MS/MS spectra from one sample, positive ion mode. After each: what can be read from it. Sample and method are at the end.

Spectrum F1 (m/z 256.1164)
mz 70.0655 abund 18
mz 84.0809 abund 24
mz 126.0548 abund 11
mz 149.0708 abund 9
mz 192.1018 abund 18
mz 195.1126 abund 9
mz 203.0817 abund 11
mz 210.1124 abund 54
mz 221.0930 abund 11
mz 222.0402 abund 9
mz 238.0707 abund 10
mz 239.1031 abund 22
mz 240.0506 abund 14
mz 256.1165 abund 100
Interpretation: Ion formula probably C12H18NO5+. This scan alone may not settle the call. (p = 0.79). Retention 34 s.
Annotated peaks: 70.0655: C4H8N+; 84.0809: C5H10N+; 126.0548: C6H8NO2+; 192.1018: C11H14NO2+; 210.1124: C11H16NO3+; 256.1165: C12H18NO5+ precursor

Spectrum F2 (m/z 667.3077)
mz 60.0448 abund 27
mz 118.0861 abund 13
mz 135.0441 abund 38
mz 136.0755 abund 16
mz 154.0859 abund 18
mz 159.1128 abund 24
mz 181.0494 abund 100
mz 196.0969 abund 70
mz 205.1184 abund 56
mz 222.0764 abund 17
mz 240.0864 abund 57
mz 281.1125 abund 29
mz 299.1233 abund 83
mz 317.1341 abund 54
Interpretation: Low-mass fragments fit 118.0861 C5H12NO2+, 60.0448 C2H6NO+. Formula: undetermined. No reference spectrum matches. Retention 34 s.

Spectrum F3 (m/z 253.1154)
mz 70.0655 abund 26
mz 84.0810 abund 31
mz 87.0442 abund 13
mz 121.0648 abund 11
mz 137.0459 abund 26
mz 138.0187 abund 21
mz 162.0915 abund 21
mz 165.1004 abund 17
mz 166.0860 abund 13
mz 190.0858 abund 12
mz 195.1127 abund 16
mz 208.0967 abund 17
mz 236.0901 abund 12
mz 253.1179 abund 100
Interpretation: Precursor loses NH3 to 236.0901. Low-mass fragments fit 87.0442 C4H7O2+, 84.0810 C5H10N+, 70.0655 C4H8N+. Commonly read as 84.0810 (lysine or pipecolate immonium), 70.0655 (proline immonium), though other structures fit. Formula: undetermined. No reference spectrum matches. Retention 35 s.

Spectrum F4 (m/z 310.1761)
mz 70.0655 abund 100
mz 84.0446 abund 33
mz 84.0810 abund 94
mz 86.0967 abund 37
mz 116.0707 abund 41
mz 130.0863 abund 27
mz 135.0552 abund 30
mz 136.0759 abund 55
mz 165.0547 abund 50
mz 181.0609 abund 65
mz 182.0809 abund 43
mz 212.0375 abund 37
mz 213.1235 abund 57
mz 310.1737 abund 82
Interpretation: Low-mass fragments fit 136.0759 C8H10NO+, 116.0707 C5H10NO2+, 86.0967 C5H12N+, 84.0810 C5H10N+, 84.0446 C4H6NO+, 70.0655 C4H8N+. Commonly read as 136.0759 (tyrosine immonium), 86.0967 (leucine or isoleucine immonium), 84.0810 (lysine or pipecolate immonium), though other structures fit. Candidate ion formulas, none certain: C15H24N3O4+ 0.43. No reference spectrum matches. Retention 36 s.

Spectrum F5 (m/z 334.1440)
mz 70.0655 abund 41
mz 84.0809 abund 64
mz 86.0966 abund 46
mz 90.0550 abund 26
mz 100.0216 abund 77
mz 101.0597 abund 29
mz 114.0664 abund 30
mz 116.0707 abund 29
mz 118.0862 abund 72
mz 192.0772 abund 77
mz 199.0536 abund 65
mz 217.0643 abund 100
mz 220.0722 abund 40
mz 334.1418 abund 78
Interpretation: Low-mass fragments fit 118.0862 C5H12NO2+, 116.0707 C5H10NO2+, 90.0550 C3H8NO2+, 86.0966 C5H12N+, 84.0809 C5H10N+, 70.0655 C4H8N+. Commonly read as 86.0966 (leucine or isoleucine immonium), 84.0809 (lysine or pipecolate immonium), 70.0655 (proline immonium), though other structures fit. Candidate ion formulas, none certain: C13H24N3O5S+ 0.14. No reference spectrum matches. Retention 36 s.

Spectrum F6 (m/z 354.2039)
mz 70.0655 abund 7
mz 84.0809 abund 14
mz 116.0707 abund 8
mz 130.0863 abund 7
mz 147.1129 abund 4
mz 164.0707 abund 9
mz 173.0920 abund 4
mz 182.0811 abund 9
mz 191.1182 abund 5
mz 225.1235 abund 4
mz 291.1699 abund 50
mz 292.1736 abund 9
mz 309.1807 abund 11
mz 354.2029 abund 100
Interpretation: Low-mass fragments fit 173.0920 C7H13N2O3+, 147.1129 C6H15N2O2+, 116.0707 C5H10NO2+, 84.0809 C5H10N+, 70.0655 C4H8N+. Commonly read as 84.0809 (lysine or pipecolate immonium), though other structures fit. Candidate ion formulas, none certain: C17H28N3O5+ 0.41. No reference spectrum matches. Retention 37 s.

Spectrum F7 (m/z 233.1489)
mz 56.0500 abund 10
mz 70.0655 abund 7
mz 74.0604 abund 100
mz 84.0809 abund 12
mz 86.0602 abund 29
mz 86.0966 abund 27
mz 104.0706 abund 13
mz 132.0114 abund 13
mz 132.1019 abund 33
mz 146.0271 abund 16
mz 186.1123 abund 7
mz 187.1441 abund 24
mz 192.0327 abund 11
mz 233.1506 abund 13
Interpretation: C10H21N2O4+; most likely C10H20N2O4 as [M+H]+. No structure assigned. Likely class: Carboxylic acids and derivatives. This scan alone may not settle the call. (p = 0.92). Retention 37 s.
Structure candidates for C10H20N2O4 [M+H]+, most likely first: 0.11 Threonylleucine, CC(C)CC(NC(=O)C(N)C(C)O)C(=O)O; 0.06 Thr-Ile, CCC(C)C(NC(=O)C(N)C(C)O)C(=O)O; 0.83 not listed
Annotated peaks: 56.0500: C3H6N+; 70.0655: C4H8N+; 74.0604: C3H8NO+; 84.0809: C5H10N+; 86.0602: C4H8NO+; 86.0966: C5H12N+; 104.0706: C4H10NO2+; 132.1019: C6H14NO2+; 186.1123: C9H16NO3+; 187.1441: C9H19N2O2+; 233.1506: C10H21N2O4+ precursor

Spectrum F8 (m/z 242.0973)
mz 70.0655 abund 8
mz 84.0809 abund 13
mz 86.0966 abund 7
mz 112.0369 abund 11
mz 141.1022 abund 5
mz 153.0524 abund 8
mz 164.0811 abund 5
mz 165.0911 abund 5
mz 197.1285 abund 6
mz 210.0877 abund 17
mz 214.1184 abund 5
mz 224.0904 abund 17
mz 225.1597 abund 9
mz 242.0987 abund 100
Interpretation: Low-mass fragments fit 86.0966 C5H12N+, 84.0809 C5H10N+, 70.0655 C4H8N+. Commonly read as 86.0966 (leucine or isoleucine immonium), 84.0809 (lysine or pipecolate immonium), 70.0655 (proline immonium), though other structures fit. Formula: undetermined. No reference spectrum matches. Retention 37 s.

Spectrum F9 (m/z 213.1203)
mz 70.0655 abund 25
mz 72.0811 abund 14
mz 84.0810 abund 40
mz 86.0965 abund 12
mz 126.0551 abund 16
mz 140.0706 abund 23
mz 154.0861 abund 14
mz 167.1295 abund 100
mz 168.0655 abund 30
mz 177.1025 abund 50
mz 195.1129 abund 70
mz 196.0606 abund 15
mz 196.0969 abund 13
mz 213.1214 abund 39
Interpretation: Low-mass fragments fit 86.0965 C5H12N+, 84.0810 C5H10N+, 72.0811 C4H10N+, 70.0655 C4H8N+. Commonly read as 84.0810 (lysine or pipecolate immonium), 70.0655 (proline immonium), though other structures fit. Formula: undetermined. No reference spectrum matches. Retention 37 s.

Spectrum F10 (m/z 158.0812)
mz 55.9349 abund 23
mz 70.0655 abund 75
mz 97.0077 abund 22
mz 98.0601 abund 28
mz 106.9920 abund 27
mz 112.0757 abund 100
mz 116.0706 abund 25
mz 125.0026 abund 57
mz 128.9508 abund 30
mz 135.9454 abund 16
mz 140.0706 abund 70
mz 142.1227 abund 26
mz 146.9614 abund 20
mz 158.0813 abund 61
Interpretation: [M+H]+ of C7H11NO3; best candidate, uncertain: N-acetylproline, CC(=O)N1CCCC1C(=O)O. (p = 0.70). Retention 38 s.
Structure candidates for C7H11NO3 [M+H]+, most likely first: 0.70 N-acetylproline, CC(=O)N1CCCC1C(=O)O; 0.30 not listed
Annotated peaks: 70.0655: C4H8N+; 98.0601: C5H8NO+; 112.0757: C6H10NO+; 116.0706: C5H10NO2+; 140.0706: C7H10NO2+; 158.0813: C7H12NO3+ precursor

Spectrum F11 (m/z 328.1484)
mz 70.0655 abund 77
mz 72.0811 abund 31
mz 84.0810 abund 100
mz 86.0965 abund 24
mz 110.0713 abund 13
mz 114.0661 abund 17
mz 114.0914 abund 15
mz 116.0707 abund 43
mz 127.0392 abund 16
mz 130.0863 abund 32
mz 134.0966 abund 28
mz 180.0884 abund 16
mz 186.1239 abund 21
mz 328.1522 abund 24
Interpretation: Ion formula probably C12H23N3NaO6+. Another ion of the same compound would help confirm this. (p = 0.78). Retention 38 s.
Annotated peaks: 70.0655: C4H8N+; 72.0811: C4H10N+; 84.0810: C5H10N+; 86.0965: C5H12N+; 110.0713: C5H8N3+; 114.0661: C4H8N3O+; 114.0914: C6H12NO+; 116.0707: C5H10NO2+; 127.0392: C6H7O3+; 130.0863: C6H12NO2+; 134.0966: C9H12N+; 180.0884: C9H12N2O2+•; 186.1239: C8H16N3O2+

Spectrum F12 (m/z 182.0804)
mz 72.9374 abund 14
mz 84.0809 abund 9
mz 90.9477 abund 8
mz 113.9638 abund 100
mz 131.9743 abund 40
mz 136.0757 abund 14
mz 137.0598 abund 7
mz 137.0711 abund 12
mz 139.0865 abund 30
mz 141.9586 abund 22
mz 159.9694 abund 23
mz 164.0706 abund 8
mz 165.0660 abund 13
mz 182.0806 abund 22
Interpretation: The ion is C9H12NO3+. This scan alone may not settle the call. Much of the strong signal is not assigned to this ion. Retention 38 s.

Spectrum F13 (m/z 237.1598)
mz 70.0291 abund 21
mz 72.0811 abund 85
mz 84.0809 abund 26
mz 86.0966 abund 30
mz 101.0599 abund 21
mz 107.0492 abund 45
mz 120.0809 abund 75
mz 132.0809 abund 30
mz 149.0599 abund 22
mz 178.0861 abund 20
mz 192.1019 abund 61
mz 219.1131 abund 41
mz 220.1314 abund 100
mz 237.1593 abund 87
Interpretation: C13H21N2O2+; most likely C13H20N2O2 as [M+H]+. No structure assigned. (p = 0.82). Retention 39 s.
Structure candidates for C13H20N2O2 [M+H]+, most likely first: 0.11 N-(4-aminobutyl)-3-(2-hydroxyphenyl)propanamide, NCCCCNC(=O)CCc1ccccc1O; 0.09 N-(4-aminobutyl)-3-(4-hydroxyphenyl)propanimidic acid, NCCCCNC(=O)CCc1ccc(O)cc1; 0.06 NCCCCNC(Cc1ccccc1)C(=O)O (in silico); 0.74 not listed
Annotated peaks: 70.0291: C3H4NO+; 72.0811: C4H10N+; 84.0809: C5H10N+; 86.0966: C5H12N+; 101.0599: C5H9O2+; 107.0492: C7H7O+; 120.0809: C8H10N+; 132.0809: C9H10N+; 149.0599: C9H9O2+; 178.0861: C10H12NO2+; 192.1019: C11H14NO2+; 237.1593: C13H21N2O2+ precursor

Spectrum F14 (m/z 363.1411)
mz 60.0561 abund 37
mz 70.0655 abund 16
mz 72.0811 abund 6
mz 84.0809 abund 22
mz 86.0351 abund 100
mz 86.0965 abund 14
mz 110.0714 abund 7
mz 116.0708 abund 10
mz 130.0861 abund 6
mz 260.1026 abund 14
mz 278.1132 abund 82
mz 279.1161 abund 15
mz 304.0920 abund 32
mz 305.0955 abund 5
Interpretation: Low-mass fragments fit 116.0708 C5H10NO2+, 86.0965 C5H12N+, 84.0809 C5H10N+, 72.0811 C4H10N+, 70.0655 C4H8N+. Commonly read as 84.0809 (lysine or pipecolate immonium), 70.0655 (proline immonium), though other structures fit. Formula: undetermined. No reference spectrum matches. Retention 39 s.

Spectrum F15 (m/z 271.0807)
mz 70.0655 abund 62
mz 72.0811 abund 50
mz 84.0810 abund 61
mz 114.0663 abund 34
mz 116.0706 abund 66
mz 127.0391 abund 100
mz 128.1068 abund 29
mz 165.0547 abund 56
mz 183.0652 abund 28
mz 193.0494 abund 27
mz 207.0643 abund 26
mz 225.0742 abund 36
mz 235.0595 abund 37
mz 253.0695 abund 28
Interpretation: Precursor loses H2O to 253.0695, 2 H2O to 235.0595, CH2O2 + H2O to 207.0643. Low-mass fragments fit 116.0706 C5H10NO2+, 84.0810 C5H10N+, 70.0655 C4H8N+. Commonly read as 84.0810 (lysine or pipecolate immonium), 70.0655 (proline immonium), though other structures fit. Formula: undetermined. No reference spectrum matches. Retention 39 s.

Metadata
Source: Mus musculus
Instrument: Q Exactive
Study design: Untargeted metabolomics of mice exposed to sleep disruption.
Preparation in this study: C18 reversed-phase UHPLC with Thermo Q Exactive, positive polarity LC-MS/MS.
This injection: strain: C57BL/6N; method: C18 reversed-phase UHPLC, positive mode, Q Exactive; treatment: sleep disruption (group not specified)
Study: ONR MouseStudy
Tags: Sleep disruption
MassIVE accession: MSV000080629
